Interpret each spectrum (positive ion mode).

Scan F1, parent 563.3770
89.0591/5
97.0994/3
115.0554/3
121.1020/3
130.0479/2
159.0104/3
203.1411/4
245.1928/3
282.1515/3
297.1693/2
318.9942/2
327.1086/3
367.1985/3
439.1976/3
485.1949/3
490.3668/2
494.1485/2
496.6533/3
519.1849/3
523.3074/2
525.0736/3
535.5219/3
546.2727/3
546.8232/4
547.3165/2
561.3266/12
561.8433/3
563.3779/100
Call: Composition C27H56NaO10+; not identified further. Another ion of the same compound would help confirm this. Observed at 4.7 min.

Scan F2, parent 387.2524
121.0645/62 C8H9O+
143.0849/13 C11H11+
147.0798/27 C10H11O+
148.1192/9
159.1159/13 C12H15+
161.0941/9
167.1067/19 C10H15O2+
173.0965/15 C12H13O+
179.1058/22 C11H15O2+
201.1270/9 C14H17O+
217.1609/14
231.1420/9
235.1685/31 C15H23O2+
261.1917/9
267.1783/14
268.1788/13
269.1927/17
309.2218/11 C22H29O+ (loss of C2H6O3)
321.2216/9 C23H29O+ (loss of CH6O3)
323.2426/9
327.2256/10
339.2276/15
367.2244/10
368.2315/9
369.2438/25 C24H33O3+ (loss of H2O)
385.2007/14
385.2393/100
387.2490/23 C24H35O4+ (precursor)
Call: Ion formula probably C24H35O4+. A better scan would help confirm this. Estimated probability 0.85. Observed at 4.7 min.
Ranked candidates for C24H34O4 [M+H]+: CC(C)OCC(=O)C1CCC2C3CCC4=CC(=O)C=CC4(C)C3C(O)CC12C, p=0.07 | CC(=O)C1(C(C)C(O)O)CCC2C3CCC4=CC(=O)C=CC4(C)C3CCC21C, p=0.06 | CC(=O)OCC(C)C1CCC2C3CCC4=CC(=O)C=CC4(C)C3C(O)CC12C, p=0.06 | other, p=0.81

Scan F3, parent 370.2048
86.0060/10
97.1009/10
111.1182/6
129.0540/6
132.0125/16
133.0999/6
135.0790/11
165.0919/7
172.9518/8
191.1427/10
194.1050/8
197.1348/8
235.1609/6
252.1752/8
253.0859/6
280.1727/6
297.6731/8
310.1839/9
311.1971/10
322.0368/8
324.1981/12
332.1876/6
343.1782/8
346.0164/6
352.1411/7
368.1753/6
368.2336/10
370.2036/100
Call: Ion formula probably C19H32NO4S+. A better scan would help confirm this. Observed at 4.7 min.

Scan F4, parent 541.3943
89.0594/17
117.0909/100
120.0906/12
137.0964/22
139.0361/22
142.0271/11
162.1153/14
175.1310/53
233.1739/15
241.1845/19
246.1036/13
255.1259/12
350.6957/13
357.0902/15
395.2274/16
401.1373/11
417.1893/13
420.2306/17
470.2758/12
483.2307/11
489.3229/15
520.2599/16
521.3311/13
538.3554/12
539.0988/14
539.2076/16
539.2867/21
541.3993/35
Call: Ion formula probably C27H57O10+. Much of the strong signal is not assigned to this ion. Observed at 4.7 min.

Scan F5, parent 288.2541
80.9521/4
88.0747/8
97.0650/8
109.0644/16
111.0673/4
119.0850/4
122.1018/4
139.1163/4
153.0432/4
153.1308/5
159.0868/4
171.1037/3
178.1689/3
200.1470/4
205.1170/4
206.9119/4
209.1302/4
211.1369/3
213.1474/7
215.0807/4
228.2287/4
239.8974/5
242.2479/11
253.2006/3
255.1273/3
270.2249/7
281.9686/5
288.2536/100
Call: Ion formula probably C16H34NO3+. Observed at 4.7 min.

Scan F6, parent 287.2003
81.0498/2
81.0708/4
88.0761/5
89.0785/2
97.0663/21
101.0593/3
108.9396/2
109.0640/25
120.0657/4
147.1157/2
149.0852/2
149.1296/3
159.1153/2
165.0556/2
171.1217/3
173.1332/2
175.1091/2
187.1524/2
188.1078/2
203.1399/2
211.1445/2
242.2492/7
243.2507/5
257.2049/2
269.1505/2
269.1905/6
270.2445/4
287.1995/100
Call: [M+H]+ of C19H26O2; a weak lead is 4-Androstene-3,17-dione, CC12CCC3C(CCC4=CC(=O)CCC43C)C1CCC2=O or something close to it. Observed at 4.7 min.

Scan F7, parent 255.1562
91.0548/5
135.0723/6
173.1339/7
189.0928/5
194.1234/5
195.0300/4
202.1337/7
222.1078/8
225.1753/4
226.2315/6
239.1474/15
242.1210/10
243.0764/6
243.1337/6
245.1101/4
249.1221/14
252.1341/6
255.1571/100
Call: Ion formula probably C12H24NaO4+. A better scan would help confirm this. Observed at 4.7 min.

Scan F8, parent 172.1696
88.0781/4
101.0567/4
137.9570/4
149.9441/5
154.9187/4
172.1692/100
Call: Composition C10H22NO+; not identified further. Observed at 4.8 min.

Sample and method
Source: Homo sapiens
Acquired on: maXis impact HD
Study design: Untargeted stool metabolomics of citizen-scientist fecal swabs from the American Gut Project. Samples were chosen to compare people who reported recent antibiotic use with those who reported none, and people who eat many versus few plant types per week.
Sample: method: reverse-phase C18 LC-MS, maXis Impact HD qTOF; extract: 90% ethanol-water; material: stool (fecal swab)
Title: American Gut Phase 1 - Metabolomics
Tags: human, stool, fecal, metabolome
